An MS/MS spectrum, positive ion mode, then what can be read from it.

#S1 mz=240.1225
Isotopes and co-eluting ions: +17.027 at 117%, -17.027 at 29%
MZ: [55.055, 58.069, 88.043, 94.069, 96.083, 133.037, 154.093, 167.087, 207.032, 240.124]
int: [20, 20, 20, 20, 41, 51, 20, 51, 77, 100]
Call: By mass alone: 96.083 C6H10N+, 55.055 C4H7+. No confident formula. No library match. Eluted at 6.2 min.

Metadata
Species: Haliotis discus hannai
Mass spectrometer: ABI Sciex 5600 TripleTOF
Material: hepatopancreas
Method: positive ion mode, HILIC
Acclimation: 30 °C for 62 days
Treatment: 31 °C acute heat for 3 hours
Sample: heat exposure: group H exposure to 31°C for 3hours; chromatography: HILIC; Acquity UPLC BEH Amide (100 x 2.1mm, 1.7µm)
Dataset: Metabolomics Adaptation of Juvenile Pacific Abalone Haliotis discus hannai to Heat Stress
